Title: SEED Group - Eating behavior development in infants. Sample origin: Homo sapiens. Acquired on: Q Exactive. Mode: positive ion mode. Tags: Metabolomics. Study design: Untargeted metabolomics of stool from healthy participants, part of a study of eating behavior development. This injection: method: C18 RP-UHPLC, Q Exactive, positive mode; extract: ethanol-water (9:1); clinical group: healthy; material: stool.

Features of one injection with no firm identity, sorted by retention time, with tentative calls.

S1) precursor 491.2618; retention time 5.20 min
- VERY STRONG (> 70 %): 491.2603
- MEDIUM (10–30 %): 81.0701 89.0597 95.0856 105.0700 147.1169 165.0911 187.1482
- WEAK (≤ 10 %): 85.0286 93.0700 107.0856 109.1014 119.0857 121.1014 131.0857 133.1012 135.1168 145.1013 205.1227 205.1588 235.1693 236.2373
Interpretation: Small ions: 147.1169 C11H15+, 145.1013 C11H13+, 135.1168 C10H15+, 131.0857 C10H11+, 121.1014 C9H13+, 119.0857 C9H11+, 109.1014 C8H13+, 107.0856 C8H11+, 105.0700 C8H9+, 95.0856 C7H11+, 93.0700 C7H9+, 89.0597 C4H9O2+, 85.0286 C4H5O2+, 81.0701 C6H9+. No formula scored well. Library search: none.

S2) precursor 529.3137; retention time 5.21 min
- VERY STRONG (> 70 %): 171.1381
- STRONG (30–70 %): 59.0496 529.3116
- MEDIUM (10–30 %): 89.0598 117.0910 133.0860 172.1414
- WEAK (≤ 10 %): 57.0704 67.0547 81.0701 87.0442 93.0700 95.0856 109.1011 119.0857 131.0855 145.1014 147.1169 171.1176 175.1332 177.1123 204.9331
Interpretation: Small ions: 171.1381 C10H19O2+, 95.0856 C7H11+, 89.0598 C4H9O2+, 87.0442 C4H7O2+, 59.0496 C3H7O+. Candidate ion formulas, none certain: C31H45O7+ 0.15. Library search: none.

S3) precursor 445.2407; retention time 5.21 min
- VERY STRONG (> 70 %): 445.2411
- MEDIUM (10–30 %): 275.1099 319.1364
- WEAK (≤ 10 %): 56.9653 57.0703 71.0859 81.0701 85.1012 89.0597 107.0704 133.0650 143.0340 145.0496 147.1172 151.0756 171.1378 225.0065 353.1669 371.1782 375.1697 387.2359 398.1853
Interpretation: Tentatively CCCCCCCC(=O)OCCOCCOCCOCCOCCOCC(=O)O or a related isomer (C20H38O9, [M+Na]+). Likely class: Carboxylic acids and derivatives.
Structure candidates for C20H38O9 [M+Na]+, most likely first: CCCCCCCC(=O)OCCOCCOCCOCCOCCOCC(=O)O, p=0.34; CCCCC(CC)C(=O)OCCOCCOCCOCCOCCOCC(=O)O, p=0.11; not listed, p=0.55
Fragment ions: m/z 445.2411 precursor; m/z 319.1364 C12H24NaO8+ loss of C8H14O; m/z 275.1099 C10H20NaO7+ loss of C10H18O2; m/z 171.1378 C10H19O2+; m/z 151.0756 C9H11O2+; m/z 147.1172 C11H15+; m/z 145.0496 C6H9O4+; m/z 143.0340 C6H7O4+; m/z 133.0650 C9H9O+; m/z 107.0704 C4H11O3+; m/z 89.0597 C4H9O2+; m/z 85.1012 C6H13+; m/z 81.0701 C6H9+; m/z 71.0859 C5H11+; m/z 57.0703 C4H9+

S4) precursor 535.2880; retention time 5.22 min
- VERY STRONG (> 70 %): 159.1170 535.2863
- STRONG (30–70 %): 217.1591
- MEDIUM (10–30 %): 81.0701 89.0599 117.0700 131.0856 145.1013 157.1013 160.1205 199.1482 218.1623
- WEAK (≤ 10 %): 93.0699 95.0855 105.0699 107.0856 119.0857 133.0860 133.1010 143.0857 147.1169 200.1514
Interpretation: Small ions: 159.1170 C12H15+, 157.1013 C12H13+, 147.1169 C11H15+, 145.1013 C11H13+, 143.0857 C11H11+, 131.0856 C10H11+, 119.0857 C9H11+, 117.0700 C9H9+, 107.0856 C8H11+, 105.0699 C8H9+, 95.0855 C7H11+, 93.0699 C7H9+, 89.0599 C4H9O2+, 81.0701 C6H9+. No formula scored well. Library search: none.

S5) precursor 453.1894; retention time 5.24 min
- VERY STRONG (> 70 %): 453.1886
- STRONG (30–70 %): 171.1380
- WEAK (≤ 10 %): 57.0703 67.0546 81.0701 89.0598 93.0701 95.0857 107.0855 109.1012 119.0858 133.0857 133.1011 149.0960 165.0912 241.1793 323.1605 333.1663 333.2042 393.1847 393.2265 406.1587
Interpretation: Likely formula C24H30O7 ([M+Na]+, ion C24H30NaO7+). Another ion of the same compound would help confirm this.
Fragment ions: m/z 453.1886 precursor; m/z 333.1663 C17H26NaO5+ loss of C7H4O2; m/z 323.1605 C19H24NaO3+ loss of C5H6O4; m/z 241.1793 C14H25O3+; m/z 171.1380 C10H19O2+; m/z 165.0912 C10H13O2+; m/z 149.0960 C10H13O+; m/z 119.0858 C9H11+; m/z 109.1012 C8H13+; m/z 107.0855 C8H11+; m/z 95.0857 C7H11+; m/z 93.0701 C7H9+; m/z 81.0701 C6H9+; m/z 67.0546 C5H7+; m/z 57.0703 C4H9+

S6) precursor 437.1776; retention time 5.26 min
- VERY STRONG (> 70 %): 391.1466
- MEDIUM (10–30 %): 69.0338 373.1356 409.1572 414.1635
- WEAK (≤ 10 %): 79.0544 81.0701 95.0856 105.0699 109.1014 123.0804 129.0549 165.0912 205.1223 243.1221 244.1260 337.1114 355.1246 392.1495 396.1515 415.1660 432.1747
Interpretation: Small ions: 95.0856 C7H11+, 79.0544 C6H7+, 69.0338 C4H5O+. No formula scored well. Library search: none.

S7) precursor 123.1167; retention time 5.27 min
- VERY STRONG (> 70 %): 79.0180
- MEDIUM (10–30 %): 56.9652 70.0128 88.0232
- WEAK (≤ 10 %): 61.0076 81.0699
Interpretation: Tentative composition C9H15+. Much of the strong signal is not assigned to this ion.

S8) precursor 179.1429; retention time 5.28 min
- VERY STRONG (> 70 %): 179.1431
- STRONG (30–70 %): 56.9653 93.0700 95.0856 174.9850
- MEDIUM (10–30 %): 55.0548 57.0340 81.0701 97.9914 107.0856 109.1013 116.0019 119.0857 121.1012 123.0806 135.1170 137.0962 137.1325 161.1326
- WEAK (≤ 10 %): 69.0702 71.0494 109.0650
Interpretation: The ion is C12H19O+.
Fragment ions: m/z 179.1431 precursor; m/z 161.1326 C12H17+ loss of H2O; m/z 137.1325 C10H17+ loss of C2H2O; m/z 137.0962 C9H13O+ loss of C3H6; m/z 135.1170 C10H15+ loss of C2H4O; m/z 123.0806 C8H11O+ loss of C4H8; m/z 121.1012 C9H13+ loss of C3H6O; m/z 119.0857 C9H11+ loss of C3H8O; m/z 109.1013 C8H13+ loss of C4H6O; m/z 109.0650 C7H9O+ loss of C5H10; m/z 107.0856 C8H11+ loss of C4H8O; m/z 95.0856 C7H11+ loss of C5H8O; m/z 93.0700 C7H9+ loss of C5H10O; m/z 81.0701 C6H9+ loss of C6H10O; m/z 71.0494 C4H7O+ loss of C8H12; m/z 69.0702 C5H9+ loss of C7H10O; m/z 57.0340 C3H5O+ loss of C9H14; m/z 55.0548 C4H7+ loss of C8H12O

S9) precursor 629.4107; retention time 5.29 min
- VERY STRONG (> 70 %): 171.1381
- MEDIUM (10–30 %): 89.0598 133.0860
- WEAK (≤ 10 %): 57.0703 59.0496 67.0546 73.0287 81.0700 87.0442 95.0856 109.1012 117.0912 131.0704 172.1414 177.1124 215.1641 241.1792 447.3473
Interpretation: Tentatively CCCCCCCC(=O)OCCOCCOCCOCCOCCOCCOCCOCCOCCOCCOCCO (C30H60O13, [M+H]+). Likely class: Fatty Acyls.
Structure candidates for C30H60O13 [M+H]+, most likely first: CCCCCCCC(=O)OCCOCCOCCOCCOCCOCCOCCOCCOCCOCCOCCO, p=0.67; CCCCC(CC)C(=O)OCCOCCOCCOCCOCCOCCOCCOCCOCCOCCOCCO, p=0.07; not listed, p=0.26
Fragment ions: m/z 171.1381 C10H19O2+; m/z 89.0598 C4H9O2+; m/z 57.0703 C4H9+

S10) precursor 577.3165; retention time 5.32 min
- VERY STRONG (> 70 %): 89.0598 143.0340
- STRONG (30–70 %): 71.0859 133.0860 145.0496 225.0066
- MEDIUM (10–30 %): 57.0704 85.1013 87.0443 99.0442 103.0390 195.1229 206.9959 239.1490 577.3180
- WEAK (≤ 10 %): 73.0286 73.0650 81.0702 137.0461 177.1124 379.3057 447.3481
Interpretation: Tentative composition C26H50NaO12+.
Structure candidates for C26H50O12 [M+Na]+, most likely first: CCCCCCCC(=O)OCCOCCOCCOCCOCCOCCOCCOCCOCC(=O)O, p=0.33; CCCCC(CC)C(=O)OCCOCCOCCOCCOCCOCCOCCOCCOCC(=O)O, p=0.19; not listed, p=0.48
Fragment ions: m/z 577.3180 precursor; m/z 379.3057 C20H43O6+ loss of C6H7NaO6; m/z 239.1490 C10H23O6+; m/z 195.1229 C8H19O5+; m/z 177.1124 C8H17O4+; m/z 145.0496 C6H9O4+; m/z 143.0340 C6H7O4+; m/z 103.0390 C4H7O3+; m/z 99.0442 C5H7O2+; m/z 89.0598 C4H9O2+; m/z 87.0443 C4H7O2+; m/z 85.1013 C6H13+; m/z 81.0702 C6H9+; m/z 73.0650 C4H9O+; m/z 73.0286 C3H5O2+; m/z 71.0859 C5H11+; m/z 57.0704 C4H9+

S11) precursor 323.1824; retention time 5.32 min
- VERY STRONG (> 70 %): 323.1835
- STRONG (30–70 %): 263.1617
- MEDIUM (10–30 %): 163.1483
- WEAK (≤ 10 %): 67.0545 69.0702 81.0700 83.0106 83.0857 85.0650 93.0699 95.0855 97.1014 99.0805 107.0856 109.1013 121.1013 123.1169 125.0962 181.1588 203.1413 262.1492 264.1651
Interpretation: Likely formula C16H28O5 ([M+Na]+, ion C16H28NaO5+).
Fragment ions: m/z 323.1835 precursor; m/z 263.1617 C14H24NaO3+ loss of C2H4O2; m/z 203.1413 C12H20NaO+ loss of C4H8O4; m/z 181.1588 C12H21O+ loss of C4H7NaO4; m/z 163.1483 C12H19+ loss of C4H9NaO5; m/z 125.0962 C8H13O+ loss of C8H15NaO4; m/z 123.1169 C9H15+; m/z 121.1013 C9H13+; m/z 109.1013 C8H13+; m/z 107.0856 C8H11+; m/z 99.0805 C6H11O+; m/z 95.0855 C7H11+; m/z 93.0699 C7H9+; m/z 85.0650 C5H9O+; m/z 83.0857 C6H11+; m/z 81.0700 C6H9+

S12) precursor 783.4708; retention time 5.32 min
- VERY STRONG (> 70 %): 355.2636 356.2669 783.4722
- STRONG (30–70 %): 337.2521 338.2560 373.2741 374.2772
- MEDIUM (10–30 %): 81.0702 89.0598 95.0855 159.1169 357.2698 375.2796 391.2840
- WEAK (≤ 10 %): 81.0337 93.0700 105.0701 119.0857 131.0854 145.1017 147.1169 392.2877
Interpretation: Tentatively CCCCCCCC(=O)OCCOCCOCCOCCOCCOCCOCCOCCOCCOCCOCCOCCOCCOCCO (C36H72O16, [M+Na]+). Another ion of the same compound would help confirm this.
Fragment ions: m/z 783.4722 precursor; m/z 373.2741 C24H37O3+; m/z 355.2636 C24H35O2+; m/z 337.2521 C24H33O+; m/z 159.1169 C12H15+; m/z 147.1169 C11H15+; m/z 145.1017 C11H13+; m/z 131.0854 C10H11+; m/z 119.0857 C9H11+; m/z 105.0701 C8H9+; m/z 95.0855 C7H11+; m/z 93.0700 C7H9+; m/z 89.0598 C4H9O2+; m/z 81.0702 C6H9+; m/z 81.0337 C5H5O+

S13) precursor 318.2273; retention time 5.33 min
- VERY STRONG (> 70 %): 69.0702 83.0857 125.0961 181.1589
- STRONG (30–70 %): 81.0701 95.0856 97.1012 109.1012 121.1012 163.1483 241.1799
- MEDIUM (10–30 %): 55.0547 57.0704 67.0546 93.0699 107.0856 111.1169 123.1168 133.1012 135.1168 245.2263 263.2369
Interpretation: Likely formula C16H28O5 ([M+NH4]+, ion C16H32NO5+).
Fragment ions: m/z 241.1799 C14H25O3+ loss of C2H7NO2; m/z 181.1589 C12H21O+ loss of C4H11NO4; m/z 163.1483 C12H19+ loss of C4H13NO5; m/z 135.1168 C10H15+ loss of C6H17NO5; m/z 125.0961 C8H13O+ loss of C8H19NO4; m/z 123.1168 C9H15+ loss of C7H17NO5; m/z 121.1012 C9H13+ loss of C7H19NO5; m/z 111.1169 C8H15+; m/z 109.1012 C8H13+; m/z 107.0856 C8H11+; m/z 97.1012 C7H13+; m/z 95.0856 C7H11+; m/z 93.0699 C7H9+; m/z 83.0857 C6H11+; m/z 81.0701 C6H9+; m/z 69.0702 C5H9+; m/z 67.0546 C5H7+; m/z 57.0704 C4H9+; m/z 55.0547 C4H7+

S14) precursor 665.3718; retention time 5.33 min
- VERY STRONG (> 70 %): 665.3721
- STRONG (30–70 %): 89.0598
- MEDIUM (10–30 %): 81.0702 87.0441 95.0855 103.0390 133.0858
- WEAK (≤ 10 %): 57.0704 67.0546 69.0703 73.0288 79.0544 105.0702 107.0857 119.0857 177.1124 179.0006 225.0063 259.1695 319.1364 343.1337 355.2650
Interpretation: Likely formula C30H58O14 ([M+Na]+, ion C30H58NaO14+). A better scan would help confirm this.
Structure candidates for C30H58O14 [M+Na]+, most likely first: CCCCCCCC(=O)OCCOCCOCCOCCOCCOCCOCCOCCOCCOCCOCC(=O)O, p=0.28; CCCCC(CC)C(=O)OCCOCCOCCOCCOCCOCCOCCOCCOCCOCCOCC(=O)O, p=0.09; not listed, p=0.63
Fragment ions: m/z 665.3721 precursor; m/z 355.2650 C24H35O2+; m/z 319.1364 C12H24NaO8+; m/z 259.1695 C17H23O2+; m/z 177.1124 C8H17O4+; m/z 119.0857 C9H11+; m/z 107.0857 C8H11+; m/z 105.0702 C8H9+; m/z 103.0390 C4H7O3+; m/z 95.0855 C7H11+; m/z 89.0598 C4H9O2+; m/z 87.0441 C4H7O2+; m/z 81.0702 C6H9+; m/z 79.0544 C6H7+; m/z 73.0288 C3H5O2+; m/z 69.0703 C5H9+; m/z 67.0546 C5H7+; m/z 57.0704 C4H9+

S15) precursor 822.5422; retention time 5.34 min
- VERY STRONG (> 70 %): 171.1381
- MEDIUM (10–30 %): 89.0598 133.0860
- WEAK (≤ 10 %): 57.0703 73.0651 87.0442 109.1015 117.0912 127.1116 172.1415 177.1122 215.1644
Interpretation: [M+NH4]+ of C38H76O17, probably CCCCCCCC(=O)OCCOCCOCCOCCOCCOCCOCCOCCOCCOCCOCCOCCOCCOCCOCCO. Likely class: Fatty Acyls.
Structure candidates for C38H76O17 [M+NH4]+, most likely first: CCCCCCCC(=O)OCCOCCOCCOCCOCCOCCOCCOCCOCCOCCOCCOCCOCCOCCOCCO, p=0.73; CCCCC(CC)C(=O)OCCOCCOCCOCCOCCOCCOCCOCCOCCOCCOCCOCCOCCOCCOCCO, p=0.04; not listed, p=0.23
Fragment ions: m/z 171.1381 C10H19O2+ from *CCOC(=O)CCCCCCC; m/z 89.0598 C4H9O2+ from *CCOCCO; m/z 87.0442 C4H7O2+; m/z 57.0703 C4H9+ from *CCCC

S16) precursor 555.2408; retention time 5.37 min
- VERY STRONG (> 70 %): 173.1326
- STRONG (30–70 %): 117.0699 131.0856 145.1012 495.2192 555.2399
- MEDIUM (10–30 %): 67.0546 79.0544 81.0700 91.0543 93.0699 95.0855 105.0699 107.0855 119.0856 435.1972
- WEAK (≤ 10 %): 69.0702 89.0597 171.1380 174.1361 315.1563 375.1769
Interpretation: Likely formula C25H40O12 ([M+Na]+, ion C25H40NaO12+). Another ion of the same compound would help confirm this.
Fragment ions: m/z 555.2399 precursor; m/z 495.2192 C23H36NaO10+ loss of C2H4O2; m/z 435.1972 C21H32NaO8+ loss of C4H8O4; m/z 375.1769 C19H28NaO6+ loss of C6H12O6; m/z 315.1563 C17H24NaO4+; m/z 173.1326 C13H17+; m/z 171.1380 C10H19O2+; m/z 145.1012 C11H13+; m/z 131.0856 C10H11+; m/z 119.0856 C9H11+; m/z 117.0699 C9H9+; m/z 107.0855 C8H11+; m/z 105.0699 C8H9+; m/z 95.0855 C7H11+; m/z 93.0699 C7H9+; m/z 91.0543 C7H7+; m/z 89.0597 C4H9O2+; m/z 81.0700 C6H9+; m/z 79.0544 C6H7+; m/z 69.0702 C5H9+; m/z 67.0546 C5H7+

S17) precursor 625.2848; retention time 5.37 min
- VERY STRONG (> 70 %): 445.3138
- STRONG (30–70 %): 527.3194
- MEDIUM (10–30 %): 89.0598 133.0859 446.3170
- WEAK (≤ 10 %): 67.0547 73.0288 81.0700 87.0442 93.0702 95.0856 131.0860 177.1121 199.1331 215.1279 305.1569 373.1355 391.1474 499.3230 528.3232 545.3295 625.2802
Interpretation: Likely formula C26H50O13S ([M+Na]+, ion C26H50NaO13S+). Another ion of the same compound would help confirm this.
Fragment ions: m/z 625.2802 precursor; m/z 545.3295 C26H50NaO10+ loss of SO3; m/z 527.3194 C26H48NaO9+ loss of H2O4S; m/z 499.3230 C25H48NaO8+ loss of CH2O5S; m/z 215.1279 C11H19O4+; m/z 199.1331 C11H19O3+; m/z 95.0856 C7H11+; m/z 89.0598 C4H9O2+; m/z 87.0442 C4H7O2+; m/z 81.0700 C6H9+; m/z 73.0288 C3H5O2+

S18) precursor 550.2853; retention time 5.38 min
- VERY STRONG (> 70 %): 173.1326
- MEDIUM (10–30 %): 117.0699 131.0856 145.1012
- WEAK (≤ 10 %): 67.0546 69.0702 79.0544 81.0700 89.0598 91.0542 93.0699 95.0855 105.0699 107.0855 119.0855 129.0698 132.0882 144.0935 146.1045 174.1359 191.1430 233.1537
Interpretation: Likely formula C25H40O12 ([M+NH4]+, ion C25H44NO12+).
Fragment ions: m/z 233.1537 C15H21O2+; m/z 173.1326 C13H17+; m/z 145.1012 C11H13+; m/z 131.0856 C10H11+; m/z 119.0855 C9H11+; m/z 117.0699 C9H9+; m/z 107.0855 C8H11+; m/z 105.0699 C8H9+; m/z 95.0855 C7H11+; m/z 93.0699 C7H9+; m/z 91.0542 C7H7+; m/z 81.0700 C6H9+; m/z 79.0544 C6H7+; m/z 67.0546 C5H7+

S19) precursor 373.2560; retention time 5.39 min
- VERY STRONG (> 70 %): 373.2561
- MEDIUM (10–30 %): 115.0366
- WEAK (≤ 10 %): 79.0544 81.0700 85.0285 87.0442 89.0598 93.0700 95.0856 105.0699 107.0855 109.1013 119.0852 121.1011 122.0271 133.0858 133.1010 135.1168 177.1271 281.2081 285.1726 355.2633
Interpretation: Tentatively CCCCOCCOCCOCCOCCOCCOCCCC (C18H38O6, [M+Na]+). Likely class: Organooxygen compounds. Another ion of the same compound would help confirm this.
Fragment ions: m/z 373.2561 precursor; m/z 281.2081 C15H30NaO3+ loss of C3H8O3; m/z 177.1271 C12H17O+ loss of C6H21NaO5; m/z 135.1168 C10H15+; m/z 121.1011 C9H13+; m/z 119.0852 C9H11+; m/z 115.0366 C3H8NaO3+; m/z 109.1013 C8H13+; m/z 107.0855 C8H11+; m/z 105.0699 C8H9+; m/z 95.0856 C7H11+; m/z 93.0700 C7H9+; m/z 89.0598 C4H9O2+; m/z 87.0442 C4H7O2+; m/z 85.0285 C4H5O2+; m/z 81.0700 C6H9+; m/z 79.0544 C6H7+

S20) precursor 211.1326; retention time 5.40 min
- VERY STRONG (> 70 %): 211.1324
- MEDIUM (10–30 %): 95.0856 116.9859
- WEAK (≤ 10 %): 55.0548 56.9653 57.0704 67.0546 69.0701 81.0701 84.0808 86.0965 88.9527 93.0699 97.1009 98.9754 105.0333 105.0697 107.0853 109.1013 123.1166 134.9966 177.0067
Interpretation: Small ions: 123.1166 C9H15+, 109.1013 C8H13+, 107.0853 C8H11+, 105.0697 C8H9+, 97.1009 C7H13+, 95.0856 C7H11+, 93.0699 C7H9+, 86.0965 C5H12N+, 81.0701 C6H9+, 69.0701 C5H9+, 67.0546 C5H7+, 57.0704 C4H9+, 55.0548 C4H7+. No formula scored well. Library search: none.

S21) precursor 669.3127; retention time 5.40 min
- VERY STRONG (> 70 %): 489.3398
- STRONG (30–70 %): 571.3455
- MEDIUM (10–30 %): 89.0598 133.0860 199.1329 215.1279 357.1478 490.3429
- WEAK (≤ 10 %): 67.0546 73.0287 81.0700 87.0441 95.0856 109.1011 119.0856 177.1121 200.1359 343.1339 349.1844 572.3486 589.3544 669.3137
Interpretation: Likely formula C28H54O14S ([M+Na]+, ion C28H54NaO14S+). Another ion of the same compound would help confirm this.
Fragment ions: m/z 669.3137 precursor; m/z 589.3544 C28H54NaO11+ loss of SO3; m/z 571.3455 C28H52NaO10+ loss of H2O4S; m/z 215.1279 C11H19O4+; m/z 199.1329 C11H19O3+; m/z 109.1011 C8H13+; m/z 95.0856 C7H11+; m/z 89.0598 C4H9O2+; m/z 87.0441 C4H7O2+; m/z 73.0287 C3H5O2+

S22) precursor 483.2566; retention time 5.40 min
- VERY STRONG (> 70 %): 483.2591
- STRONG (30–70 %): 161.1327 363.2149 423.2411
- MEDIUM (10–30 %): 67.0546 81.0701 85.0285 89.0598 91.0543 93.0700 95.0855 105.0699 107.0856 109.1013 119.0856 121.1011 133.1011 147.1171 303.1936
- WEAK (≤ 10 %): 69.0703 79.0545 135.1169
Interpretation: Mass differences fit C6H12O6 to 303.1936. Small ions: 161.1327 C12H17+, 147.1171 C11H15+, 135.1169 C10H15+, 121.1011 C9H13+, 119.0856 C9H11+, 109.1013 C8H13+, 107.0856 C8H11+, 105.0699 C8H9+, 95.0855 C7H11+, 93.0700 C7H9+, 91.0543 C7H7+, 89.0598 C4H9O2+, 85.0285 C4H5O2+, 81.0701 C6H9+, 79.0545 C6H7+, 69.0703 C5H9+, 67.0546 C5H7+. No formula scored well. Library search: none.
